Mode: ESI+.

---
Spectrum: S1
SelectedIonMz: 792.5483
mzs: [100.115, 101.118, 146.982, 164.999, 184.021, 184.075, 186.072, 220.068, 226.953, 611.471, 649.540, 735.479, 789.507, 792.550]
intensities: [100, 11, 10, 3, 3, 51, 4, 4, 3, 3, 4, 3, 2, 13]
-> Ion formula C45H79NO8P+; adduct and structure open. A better scan would help confirm this. Some main peaks are unassigned, so the spectrum may be mixed. Retention time: 553 s.

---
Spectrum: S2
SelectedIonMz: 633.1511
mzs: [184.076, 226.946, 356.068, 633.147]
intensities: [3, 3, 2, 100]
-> Likely siloxane background ion. A better scan would help confirm this. Retention time: 491 s.

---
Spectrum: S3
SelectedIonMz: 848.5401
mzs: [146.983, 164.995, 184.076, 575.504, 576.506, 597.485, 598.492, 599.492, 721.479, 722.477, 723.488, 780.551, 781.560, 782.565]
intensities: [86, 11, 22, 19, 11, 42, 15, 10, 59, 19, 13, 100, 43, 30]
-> Best ion formula, uncertain: C45H80NNaO10P+. Another ion of the same compound would help confirm this. Retention time: 487 s.
Assigned peaks: 184.076 C12H10NO+

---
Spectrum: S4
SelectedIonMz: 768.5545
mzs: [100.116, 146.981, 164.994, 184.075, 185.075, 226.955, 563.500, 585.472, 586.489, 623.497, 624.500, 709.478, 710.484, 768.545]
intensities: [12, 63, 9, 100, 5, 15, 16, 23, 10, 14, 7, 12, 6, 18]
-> Best ion formula, uncertain: C43H79NO8P+. Retention time: 538 s.
Assigned peaks: 768.545 precursor | 709.478 C40H70O8P+ loss of C3H9N | 563.500 C36H67O4+ | 184.075 C12H10NO+ | 164.994 C4H6O5P+

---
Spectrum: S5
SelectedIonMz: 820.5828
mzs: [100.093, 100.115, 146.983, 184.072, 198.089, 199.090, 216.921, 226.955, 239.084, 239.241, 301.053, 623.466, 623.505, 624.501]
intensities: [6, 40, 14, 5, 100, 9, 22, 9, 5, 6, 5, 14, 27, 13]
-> Best ion formula, uncertain: C47H83NO8P+. A better scan would help confirm this. Retention time: 561 s.
Assigned peaks: 198.089 C6H17NO4P+ | 184.072 C5H15NO4P+ | 146.983 C4H4O4P+

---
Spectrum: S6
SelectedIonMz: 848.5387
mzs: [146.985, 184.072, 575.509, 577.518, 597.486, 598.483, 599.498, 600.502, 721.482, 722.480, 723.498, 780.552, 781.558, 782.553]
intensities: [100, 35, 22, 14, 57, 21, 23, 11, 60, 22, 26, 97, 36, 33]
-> Best ion formula, uncertain: C45H80NNaO10P+. Another ion of the same compound would help confirm this. Retention time: 483 s.
Assigned peaks: 146.985 C4H4O4P+

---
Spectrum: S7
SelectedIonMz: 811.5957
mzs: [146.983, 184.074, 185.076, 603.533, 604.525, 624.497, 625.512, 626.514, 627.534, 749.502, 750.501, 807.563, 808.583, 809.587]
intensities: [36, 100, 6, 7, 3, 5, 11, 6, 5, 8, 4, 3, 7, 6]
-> Tentatively the lipid PC 38:4 (C46H84NO8P, [M+H]+). The selected precursor is its M+1 isotope peak. Retention time: 516 s.

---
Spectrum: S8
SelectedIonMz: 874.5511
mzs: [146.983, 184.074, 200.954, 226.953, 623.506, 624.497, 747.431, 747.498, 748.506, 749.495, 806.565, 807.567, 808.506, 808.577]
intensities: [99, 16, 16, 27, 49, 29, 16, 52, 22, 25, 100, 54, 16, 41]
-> Best ion formula, uncertain: C47H82NNaO10P+. Another ion of the same compound would help confirm this. Retention time: 537 s.
Assigned peaks: 200.954 C4H3NaO6P+

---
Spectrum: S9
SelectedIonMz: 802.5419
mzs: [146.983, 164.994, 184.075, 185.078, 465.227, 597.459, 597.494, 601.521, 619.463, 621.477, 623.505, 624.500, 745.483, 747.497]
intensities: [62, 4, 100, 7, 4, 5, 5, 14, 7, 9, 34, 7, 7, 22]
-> Likely the lipid PC 38:8 (C46H76NO8P, [M+H]+). Retention time: 523 s.
Assigned peaks: 747.497 C43H72O8P+ loss of C3H5N | 745.483 C43H70O8P+ loss of C3H7N | 601.521 C39H69O4+ | 164.994 C4H6O5P+ | 146.983 C4H4O4P+

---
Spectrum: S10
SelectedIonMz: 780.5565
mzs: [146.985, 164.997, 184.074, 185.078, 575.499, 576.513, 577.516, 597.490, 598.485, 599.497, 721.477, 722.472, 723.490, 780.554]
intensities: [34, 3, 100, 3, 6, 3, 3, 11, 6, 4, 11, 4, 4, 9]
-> Best ion formula, uncertain: C42H80NNaO8P+. Retention time: 549 s.
Assigned peaks: 780.554 precursor | 722.472 C38H70NNaO8P+ loss of C4H10 | 721.477 C39H71NaO8P+ loss of C3H9N | 597.490 C39H65O4+ | 146.985 C4H4O4P+

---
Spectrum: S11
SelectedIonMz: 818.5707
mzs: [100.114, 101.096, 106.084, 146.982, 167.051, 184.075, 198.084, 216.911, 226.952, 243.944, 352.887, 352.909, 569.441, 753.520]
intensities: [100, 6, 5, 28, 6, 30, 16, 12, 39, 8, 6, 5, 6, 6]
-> Best ion formula, uncertain: C45H82NNaO8P+. Another ion of the same compound would help confirm this. Some main peaks are unassigned, so the spectrum may be mixed. Retention time: 578 s.

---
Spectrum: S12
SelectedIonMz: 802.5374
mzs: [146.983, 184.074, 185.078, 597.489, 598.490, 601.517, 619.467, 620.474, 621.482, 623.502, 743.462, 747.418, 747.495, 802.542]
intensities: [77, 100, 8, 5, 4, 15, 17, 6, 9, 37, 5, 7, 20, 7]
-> Likely the lipid PC 38:8 (C46H76NO8P, [M+H]+). Retention time: 525 s.
Assigned peaks: 802.542 precursor | 747.495 C43H72O8P+ loss of C3H5N | 743.462 C43H68O8P+ loss of C3H9N | 620.474 C37H67NO4P+ | 601.517 C39H69O4+ | 598.490 C35H69NO4P+ | 146.983 C4H4O4P+

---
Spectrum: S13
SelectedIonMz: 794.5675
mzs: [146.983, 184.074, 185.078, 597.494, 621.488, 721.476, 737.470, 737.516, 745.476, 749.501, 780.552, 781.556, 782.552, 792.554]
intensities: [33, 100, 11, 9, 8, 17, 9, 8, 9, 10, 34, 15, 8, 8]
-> Best ion formula, uncertain: C45H81NO8P+. Retention time: 488 s.
Assigned peaks: 780.552 C44H79NO8P+ loss of CH2 | 737.516 C42H74O8P+ loss of C3H7N | 721.476 C41H70O8P+ loss of C4H11N | 621.488 C34H70O7P+ | 146.983 C4H4O4P+

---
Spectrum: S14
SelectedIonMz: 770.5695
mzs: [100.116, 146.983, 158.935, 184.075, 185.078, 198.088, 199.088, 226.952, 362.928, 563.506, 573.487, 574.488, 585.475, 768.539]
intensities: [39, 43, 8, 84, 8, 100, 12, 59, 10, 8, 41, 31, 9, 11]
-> Best ion formula, uncertain: C43H81NO8P+. Retention time: 555 s.
Assigned peaks: 573.487 C37H65O4+ | 563.506 C36H67O4+ | 198.088 C6H17NO4P+ | 184.075 C12H10NO+ | 146.983 C4H4O4P+

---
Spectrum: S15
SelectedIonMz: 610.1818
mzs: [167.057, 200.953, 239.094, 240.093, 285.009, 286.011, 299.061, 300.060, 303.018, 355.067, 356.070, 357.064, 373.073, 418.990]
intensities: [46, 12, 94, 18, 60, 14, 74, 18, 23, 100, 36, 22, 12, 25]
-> Likely siloxane background ion. Retention time: 585 s.

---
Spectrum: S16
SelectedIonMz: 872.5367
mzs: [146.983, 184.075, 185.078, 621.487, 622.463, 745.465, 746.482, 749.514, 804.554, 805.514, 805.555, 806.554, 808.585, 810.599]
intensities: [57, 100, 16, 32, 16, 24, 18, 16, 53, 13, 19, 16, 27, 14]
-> Best ion formula, uncertain: C47H80NNaO10P+. Another ion of the same compound would help confirm this. Retention time: 454 s.
Assigned peaks: 184.075 C12H10NO+ | 146.983 C4H4O4P+

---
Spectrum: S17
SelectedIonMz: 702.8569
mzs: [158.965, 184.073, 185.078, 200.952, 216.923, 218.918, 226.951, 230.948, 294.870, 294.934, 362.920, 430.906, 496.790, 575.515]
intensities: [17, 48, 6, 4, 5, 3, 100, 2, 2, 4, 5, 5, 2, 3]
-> Probably not a sample metabolite as such: salt cluster ion, C7H14O21P2Na9+. A better scan would help confirm this. Retention time: 579 s.

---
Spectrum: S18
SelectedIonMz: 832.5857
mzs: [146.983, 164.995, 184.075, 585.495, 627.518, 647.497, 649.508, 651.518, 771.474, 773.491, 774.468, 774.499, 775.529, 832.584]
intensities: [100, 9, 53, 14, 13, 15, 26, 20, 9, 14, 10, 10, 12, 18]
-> C48H83NO8P+; most likely C48H82NO8P as [M+H]+. No structure assigned. Likely class: Glycerophospholipids. Retention time: 535 s.
Assigned peaks: 832.584 precursor | 775.529 C45H76O8P+ loss of C3H7N | 774.499 C44H73NO8P+ loss of C4H10 | 184.075 C12H10NO+ | 164.995 C4H6O5P+ | 146.983 C4H4O4P+

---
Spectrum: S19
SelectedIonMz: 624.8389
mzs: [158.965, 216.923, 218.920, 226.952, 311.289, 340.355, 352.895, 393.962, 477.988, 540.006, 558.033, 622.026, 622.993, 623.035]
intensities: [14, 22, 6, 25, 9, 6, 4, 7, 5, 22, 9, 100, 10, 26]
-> Likely inorganic or metal-containing ion. A better scan would help confirm this. Retention time: 583 s.

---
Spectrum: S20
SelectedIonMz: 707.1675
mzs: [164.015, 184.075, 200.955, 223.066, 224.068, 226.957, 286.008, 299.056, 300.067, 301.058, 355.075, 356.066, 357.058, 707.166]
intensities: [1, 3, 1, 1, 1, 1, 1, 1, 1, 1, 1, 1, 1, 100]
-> Likely siloxane background ion. A better scan would help confirm this. Retention time: 515 s.

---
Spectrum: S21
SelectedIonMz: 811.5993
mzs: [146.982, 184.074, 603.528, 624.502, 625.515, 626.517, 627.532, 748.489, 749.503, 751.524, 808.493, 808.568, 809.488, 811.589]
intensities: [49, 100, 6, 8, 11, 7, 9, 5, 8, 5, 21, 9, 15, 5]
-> Tentatively the lipid PC 38:4 (C46H84NO8P, [M+H]+). The selected precursor is its M+1 isotope peak. Retention time: 543 s.

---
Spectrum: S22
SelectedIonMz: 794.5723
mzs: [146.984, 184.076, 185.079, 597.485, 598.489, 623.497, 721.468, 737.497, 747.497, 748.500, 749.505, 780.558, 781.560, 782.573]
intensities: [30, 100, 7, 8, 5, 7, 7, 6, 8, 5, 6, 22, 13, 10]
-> C45H81NO8P+; most likely C45H80NO8P as [M+H]+. No structure assigned. A better scan would help confirm this. Retention time: 523 s.
Assigned peaks: 780.558 C44H79NO8P+ loss of CH2 | 749.505 C43H74O8P+ loss of C2H7N | 184.076 C12H10NO+ | 146.984 C4H4O4P+

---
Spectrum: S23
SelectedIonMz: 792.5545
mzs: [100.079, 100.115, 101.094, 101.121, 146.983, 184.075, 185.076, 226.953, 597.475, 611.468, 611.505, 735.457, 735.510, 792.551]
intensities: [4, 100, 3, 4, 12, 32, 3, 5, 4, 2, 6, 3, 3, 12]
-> Ion formula C45H79NO8P+; adduct and structure open. A better scan would help confirm this. Some main peaks are unassigned, so the spectrum may be mixed. Retention time: 551 s.

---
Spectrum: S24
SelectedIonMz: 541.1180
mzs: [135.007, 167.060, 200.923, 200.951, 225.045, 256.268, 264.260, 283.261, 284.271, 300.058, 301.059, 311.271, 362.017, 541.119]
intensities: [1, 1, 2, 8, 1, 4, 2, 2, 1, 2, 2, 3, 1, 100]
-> Likely siloxane background ion. A better scan would help confirm this. Retention time: 560 s.

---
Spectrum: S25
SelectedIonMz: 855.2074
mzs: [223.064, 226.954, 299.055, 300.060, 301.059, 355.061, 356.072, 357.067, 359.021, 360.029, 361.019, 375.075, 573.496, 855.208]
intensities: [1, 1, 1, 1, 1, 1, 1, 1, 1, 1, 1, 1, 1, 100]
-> Best ion formula, uncertain: C42H40NaO18+. A better scan would help confirm this. Retention time: 558 s.

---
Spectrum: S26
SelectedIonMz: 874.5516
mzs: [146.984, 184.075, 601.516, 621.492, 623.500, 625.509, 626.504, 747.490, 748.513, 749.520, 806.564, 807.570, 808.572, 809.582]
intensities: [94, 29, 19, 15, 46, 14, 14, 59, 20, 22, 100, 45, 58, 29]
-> Best ion formula, uncertain: C47H82NNaO10P+. Another ion of the same compound would help confirm this. Retention time: 505 s.
Assigned peaks: 184.075 C12H10NO+ | 146.984 C4H4O4P+

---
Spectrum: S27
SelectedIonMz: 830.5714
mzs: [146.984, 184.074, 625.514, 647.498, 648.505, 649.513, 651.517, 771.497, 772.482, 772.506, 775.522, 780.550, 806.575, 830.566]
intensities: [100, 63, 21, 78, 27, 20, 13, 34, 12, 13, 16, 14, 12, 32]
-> Likely the lipid PC 38:5 (C46H82NO8P, [M+Na]+). Retention time: 510 s.
Assigned peaks: 830.566 precursor | 806.575 C46H81NO8P+ loss of HNa | 772.482 C42H72NNaO8P+ loss of C4H10 | 771.497 C43H73NaO8P+ loss of C3H9N | 146.984 C4H4O4P+

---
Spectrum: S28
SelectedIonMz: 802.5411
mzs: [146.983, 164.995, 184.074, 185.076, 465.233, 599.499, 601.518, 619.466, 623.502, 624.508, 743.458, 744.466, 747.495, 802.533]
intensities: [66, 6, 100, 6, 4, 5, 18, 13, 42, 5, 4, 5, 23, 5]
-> Likely the lipid PC 38:8 (C46H76NO8P, [M+H]+). Retention time: 534 s.
Assigned peaks: 802.533 precursor | 747.495 C43H72O8P+ loss of C3H5N | 743.458 C43H68O8P+ loss of C3H9N | 601.518 C39H69O4+ | 164.995 C4H6O5P+ | 146.983 C4H4O4P+

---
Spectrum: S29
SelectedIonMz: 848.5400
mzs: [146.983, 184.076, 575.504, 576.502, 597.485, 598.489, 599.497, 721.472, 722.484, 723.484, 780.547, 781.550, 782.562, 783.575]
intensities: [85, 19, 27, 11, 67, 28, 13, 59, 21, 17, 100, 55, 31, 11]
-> Best ion formula, uncertain: C45H80NNaO10P+. Another ion of the same compound would help confirm this. Retention time: 517 s.
Assigned peaks: 184.076 C12H10NO+

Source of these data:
Source given for the study: animalia
Instrument: maXis
Preparation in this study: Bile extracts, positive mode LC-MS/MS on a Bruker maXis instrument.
Method: positive mode LC-MS/MS, maXis
Material: bile
Study: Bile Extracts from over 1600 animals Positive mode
Keywords: Bile Acids, Animals, Bile Salts
